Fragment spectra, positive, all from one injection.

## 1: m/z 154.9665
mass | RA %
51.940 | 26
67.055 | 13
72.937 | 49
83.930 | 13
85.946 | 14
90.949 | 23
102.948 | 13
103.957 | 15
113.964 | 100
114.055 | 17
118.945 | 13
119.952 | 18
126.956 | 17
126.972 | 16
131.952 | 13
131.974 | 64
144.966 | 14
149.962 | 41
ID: Likely inorganic or metal-containing ion. RT 9 s.

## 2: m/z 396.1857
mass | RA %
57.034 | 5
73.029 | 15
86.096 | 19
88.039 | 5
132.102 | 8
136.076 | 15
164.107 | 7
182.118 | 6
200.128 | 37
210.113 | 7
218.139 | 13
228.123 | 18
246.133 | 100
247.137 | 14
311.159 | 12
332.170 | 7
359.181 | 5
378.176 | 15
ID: C16H30NO10+; most likely C16H29NO10 as [M+H]+. No structure assigned. RT 30 s.
Peak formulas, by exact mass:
  57.034: C3H5O+
  73.029: C3H5O2+
  86.096: C5H12N+
  88.039: C3H6NO2+
  132.102: C6H14NO2+
  136.076: C8H10NO+
  164.107: C10H14NO+
  182.118: C10H16NO2+
  200.128: C10H18NO3+ loss of C6H12O7
  210.113: C11H16NO3+ loss of C5H14O7
  218.139: C10H20NO4+ loss of C6H10O6
  228.123: C11H18NO4+ loss of C5H12O6
  246.133: C11H20NO5+ loss of C5H10O5
  332.170: C15H26NO7+ loss of CH2O2 + H2O
  378.176: C16H28NO9+ loss of H2O

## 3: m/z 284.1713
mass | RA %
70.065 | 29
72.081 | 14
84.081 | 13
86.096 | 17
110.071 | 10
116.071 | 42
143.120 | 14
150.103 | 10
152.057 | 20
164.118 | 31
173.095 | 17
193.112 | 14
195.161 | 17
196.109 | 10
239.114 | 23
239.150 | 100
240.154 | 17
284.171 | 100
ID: Best ion formula, uncertain: C12H22N5O3+. RT 52 s.
Peak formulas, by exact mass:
  70.065: C4H8N+
  72.081: C4H10N+
  84.081: C5H10N+
  86.096: C5H12N+ loss of C7H10N4O3
  110.071: C5H8N3+ loss of C7H14N2O3
  116.071: C5H10NO2+ loss of C7H12N4O
  150.103: C8H12N3+ loss of C4H10N2O3
  152.057: C5H6N5O+ loss of C7H16O2
  164.118: C9H14N3+ loss of C3H8N2O3
  173.095: C10H11N3+•
  195.161: C10H19N4+ loss of C2H3NO3
  196.109: C9H14N3O2+ loss of C3H8N2O
  239.114: C10H15N4O3+ loss of C2H7N
  239.150: C11H19N4O2+ loss of CH3NO
  284.171: C12H22N5O3+ precursor

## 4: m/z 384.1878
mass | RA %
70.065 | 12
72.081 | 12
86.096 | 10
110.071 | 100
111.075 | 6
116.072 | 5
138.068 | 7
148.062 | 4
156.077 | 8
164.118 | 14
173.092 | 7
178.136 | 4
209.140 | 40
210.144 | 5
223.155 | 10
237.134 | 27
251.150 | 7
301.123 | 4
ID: [M+H]+ of C16H25N5O6; a weak lead is CC(C)C(NC(=O)C(N)Cc1cnc[nH]1)C(=O)NC(CCC(=O)O)C(=O)O or something close to it. Class: Polypeptides. RT 70 s.
Candidates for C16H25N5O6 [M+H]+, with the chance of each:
  41% CC(C)C(NC(=O)C(N)Cc1cnc[nH]1)C(=O)NC(CCC(=O)O)C(=O)O
  59% none of these
Peak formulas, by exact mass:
  70.065: C4H8N+
  72.081: C4H10N+
  86.096: C5H12N+
  110.071: C5H8N3+
  148.062: C6H6N5+
  156.077: C6H10N3O2+
  164.118: C9H14N3+
  173.092: C7H13N2O3+

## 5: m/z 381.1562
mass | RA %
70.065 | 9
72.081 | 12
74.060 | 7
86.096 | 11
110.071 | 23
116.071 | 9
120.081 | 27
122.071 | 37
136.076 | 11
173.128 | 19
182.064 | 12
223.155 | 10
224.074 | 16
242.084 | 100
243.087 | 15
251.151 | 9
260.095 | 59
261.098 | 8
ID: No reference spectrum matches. Formula candidates: C20H21N4O4+ (91% of fragment height). Small ions: 120.081 C8H10N+, 116.071 C5H10NO2+, 86.096 C5H12N+, 74.060 C3H8NO+, 72.081 C4H10N+, 70.065 C4H8N+. Commonly read as 120.081 (phenylalanine immonium), though other structures fit. RT 78 s.

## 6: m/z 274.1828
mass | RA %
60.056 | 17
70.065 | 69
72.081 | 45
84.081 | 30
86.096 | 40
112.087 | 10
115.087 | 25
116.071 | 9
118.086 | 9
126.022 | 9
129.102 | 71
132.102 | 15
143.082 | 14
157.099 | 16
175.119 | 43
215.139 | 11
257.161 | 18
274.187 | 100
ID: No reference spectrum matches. Formula: undetermined. Small ions: 118.086 C5H12NO2+, 116.071 C5H10NO2+, 86.096 C5H12N+, 84.081 C5H10N+, 72.081 C4H10N+, 70.065 C4H8N+. Commonly read as 86.096 (leucine or isoleucine immonium), 84.081 (lysine or pipecolate immonium), 70.065 (proline immonium), though other structures fit. RT 84 s.

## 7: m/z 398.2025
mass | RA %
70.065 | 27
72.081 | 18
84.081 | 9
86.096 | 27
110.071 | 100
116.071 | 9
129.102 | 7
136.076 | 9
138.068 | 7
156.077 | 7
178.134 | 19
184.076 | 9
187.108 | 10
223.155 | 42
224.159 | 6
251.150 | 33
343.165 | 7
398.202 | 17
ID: C17H28N5O6+; most likely C17H27N5O6 as [M+H]+. No structure assigned. RT 104 s.
Peak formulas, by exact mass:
  70.065: C4H8N+
  72.081: C4H10N+
  84.081: C5H10N+
  86.096: C5H12N+
  110.071: C5H8N3+
  116.071: C5H10NO2+
  129.102: C6H13N2O+
  136.076: C8H10NO+
  156.077: C6H10N3O2+
  178.134: C10H16N3+
  184.076: C12H10NO+
  187.108: C8H15N2O3+
  398.202: C17H28N5O6+ precursor

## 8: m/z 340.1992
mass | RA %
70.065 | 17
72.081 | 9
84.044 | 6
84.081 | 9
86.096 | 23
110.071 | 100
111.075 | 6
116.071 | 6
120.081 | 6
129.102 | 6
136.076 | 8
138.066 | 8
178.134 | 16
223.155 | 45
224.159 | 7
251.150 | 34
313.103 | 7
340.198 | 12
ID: C15H26N5O4+; most likely C15H25N5O4 as [M+H]+. No structure assigned. RT 107 s.
Candidates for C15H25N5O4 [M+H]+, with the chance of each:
  9% CCC(C)C(NC(=O)C(Cc1cnc[nH]1)NC(=O)C(C)N)C(=O)O
  4% CC(C)CC(NC(=O)C(Cc1cnc[nH]1)NC(=O)C(C)N)C(=O)O
  87% none of these
Peak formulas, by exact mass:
  70.065: C4H8N+
  72.081: C4H10N+
  84.044: C4H6NO+
  84.081: C5H10N+
  86.096: C5H12N+
  110.071: C5H8N3+
  116.071: C5H10NO2+
  120.081: C8H10N+
  129.102: C6H13N2O+
  136.076: C8H10NO+
  138.066: C6H8N3O+
  178.134: C10H16N3+ loss of C5H10N2O4
  223.155: C11H19N4O+ loss of C4H7NO3
  251.150: C12H19N4O2+ loss of C3H7NO2
  340.198: C15H26N5O4+ precursor

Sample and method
Organism: Mus musculus
Acquired on: Q-Exactive
Study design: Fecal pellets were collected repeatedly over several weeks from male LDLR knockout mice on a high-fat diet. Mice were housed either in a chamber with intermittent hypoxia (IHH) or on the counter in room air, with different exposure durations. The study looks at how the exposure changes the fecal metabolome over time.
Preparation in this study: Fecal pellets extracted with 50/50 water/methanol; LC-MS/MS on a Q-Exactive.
Sample metadata: material: feces; setting: In chamber; cage: 2; genotype: LDLR knockout; treatment: intermittent hypoxia (IHH); latitude and longitude as deposited: 32.84 N, 117.26 W; extract: 50/50 water/methanol; time: collection 13; dose: 8 weeks; medium: high-fat diet
Project: Mouse Fecal Metabolites
Tags: Mouse, Fecal, Feces
